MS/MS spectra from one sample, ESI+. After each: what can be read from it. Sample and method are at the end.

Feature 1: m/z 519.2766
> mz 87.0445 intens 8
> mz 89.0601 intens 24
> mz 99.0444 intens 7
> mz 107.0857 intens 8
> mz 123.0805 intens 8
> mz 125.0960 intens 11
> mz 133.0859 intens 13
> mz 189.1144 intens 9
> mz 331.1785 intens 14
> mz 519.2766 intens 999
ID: Best ion formula, uncertain: C23H44NaO11+. Another ion of the same compound would help confirm this. Retention time: 3.4 min.
Peak formulas, by exact mass: 87.0445 = C4H7O2+; 89.0601 = C4H9O2+; 99.0444 = C5H7O2+; 107.0857 = C8H11+; 519.2766 = precursor

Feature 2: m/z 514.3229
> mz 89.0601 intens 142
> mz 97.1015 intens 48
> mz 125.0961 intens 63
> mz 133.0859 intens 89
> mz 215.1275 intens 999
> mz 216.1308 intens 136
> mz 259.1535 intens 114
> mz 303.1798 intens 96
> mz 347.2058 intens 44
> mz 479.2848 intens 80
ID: C23H48NO11+; most likely C23H44O11 as [M+NH4]+. No structure assigned. Retention time: 3.4 min.
Peak formulas, by exact mass: 89.0601 = C4H9O2+; 97.1015 = C7H13+; 215.1275 = C11H19O4+; 259.1535 = C13H23O5+; 479.2848 = C23H43O10+ (H2O + NH3 lost)

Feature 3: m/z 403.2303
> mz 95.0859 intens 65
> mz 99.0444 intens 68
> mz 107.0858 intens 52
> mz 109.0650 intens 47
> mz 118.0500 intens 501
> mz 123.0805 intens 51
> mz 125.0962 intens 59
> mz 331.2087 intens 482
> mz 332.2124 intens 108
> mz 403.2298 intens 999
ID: Best ion formula, uncertain: C24H35O3S+. Retention time: 3.4 min.
Peak formulas, by exact mass: 95.0859 = C7H11+; 99.0444 = C5H7O2+; 107.0858 = C8H11+; 109.0650 = C7H9O+; 331.2087 = C21H31OS+ (C3H4O2 lost); 403.2298 = precursor
Ranked candidates for C24H34O3S [M+H]+: Spiroxasone, CC(=O)SC1CC2=CC(=O)CCC2(C)C2CCC3(C)C(CCC34CCCO4)C12, p=49%; not listed, p=51%

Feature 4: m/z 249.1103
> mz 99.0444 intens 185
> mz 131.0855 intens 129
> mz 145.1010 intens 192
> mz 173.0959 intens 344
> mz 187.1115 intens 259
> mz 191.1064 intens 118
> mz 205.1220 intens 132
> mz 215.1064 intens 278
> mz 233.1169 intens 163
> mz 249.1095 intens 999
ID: C12H18NaO4+; most likely C12H18O4 as [M+Na]+. No structure assigned. Another ion of the same compound would help confirm this. Retention time: 3.4 min.
Peak formulas, by exact mass: 99.0444 = C5H7O2+; 131.0855 = C10H11+; 145.1010 = C11H13+; 173.0959 = C12H13O+ (H5NaO3 lost); 191.1064 = C12H15O2+ (H3NaO2 lost); 249.1095 = precursor

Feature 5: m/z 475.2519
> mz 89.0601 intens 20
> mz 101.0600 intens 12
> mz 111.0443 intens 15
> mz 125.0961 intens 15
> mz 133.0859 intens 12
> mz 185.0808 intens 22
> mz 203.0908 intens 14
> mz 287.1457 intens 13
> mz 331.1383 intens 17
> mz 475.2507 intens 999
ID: C21H40NaO10+; most likely C21H40O10 as [M+Na]+. No structure assigned. Another ion of the same compound would help confirm this. Retention time: 3.4 min.
Peak formulas, by exact mass: 89.0601 = C4H9O2+; 101.0600 = C5H9O2+; 111.0443 = C6H7O2+; 185.0808 = C9H13O4+; 203.0908 = C9H15O5+; 331.1383 = C13H24NaO8+; 475.2507 = precursor

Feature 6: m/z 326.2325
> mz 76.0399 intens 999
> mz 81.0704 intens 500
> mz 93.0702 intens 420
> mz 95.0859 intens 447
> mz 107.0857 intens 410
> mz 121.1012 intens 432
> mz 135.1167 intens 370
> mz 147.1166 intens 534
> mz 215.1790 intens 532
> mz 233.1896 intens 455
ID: Tentatively the lipid FA 16:2;O amide of glycine (C18H31NO4, [M+H]+). Retention time: 3.4 min.
Peak formulas, by exact mass: 76.0399 = C2H6NO2+; 81.0704 = C6H9+; 93.0702 = C7H9+; 95.0859 = C7H11+; 107.0857 = C8H11+; 121.1012 = C9H13+; 135.1167 = C10H15+; 147.1166 = C11H15+; 215.1790 = C16H23+; 233.1896 = C16H25O+ (C2H7NO3 lost)

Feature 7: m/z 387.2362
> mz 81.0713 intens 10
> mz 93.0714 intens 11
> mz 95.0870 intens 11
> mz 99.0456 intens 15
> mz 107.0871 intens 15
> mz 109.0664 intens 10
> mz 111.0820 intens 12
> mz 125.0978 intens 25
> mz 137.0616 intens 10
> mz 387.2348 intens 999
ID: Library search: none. Formula: undetermined. Retention time: 3.3 min.

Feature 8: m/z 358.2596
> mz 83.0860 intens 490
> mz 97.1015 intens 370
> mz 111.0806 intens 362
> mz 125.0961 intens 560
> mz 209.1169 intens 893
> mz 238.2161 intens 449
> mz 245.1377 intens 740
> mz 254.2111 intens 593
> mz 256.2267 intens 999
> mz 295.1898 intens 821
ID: Best ion formula, uncertain: C19H36NO5+. A better scan would help confirm this. Retention time: 3.4 min.
Peak formulas, by exact mass: 83.0860 = C6H11+; 97.1015 = C7H13+; 111.0806 = C7H11O+; 238.2161 = C15H28NO+; 245.1377 = C12H21O5+; 254.2111 = C15H28NO2+; 256.2267 = C15H30NO2+; 295.1898 = C17H27O4+ (C2H9NO lost)

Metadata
Source given for the study: environmental samples
Acquired on: Q Exactive
Study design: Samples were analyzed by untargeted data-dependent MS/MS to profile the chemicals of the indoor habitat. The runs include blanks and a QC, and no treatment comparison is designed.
This injection: material: surface swab; extract: 50% ethanol swab; setting: roommates apartment
Study: MS Human Habitat Group 4
Keywords: Room, floor, furniture, environment
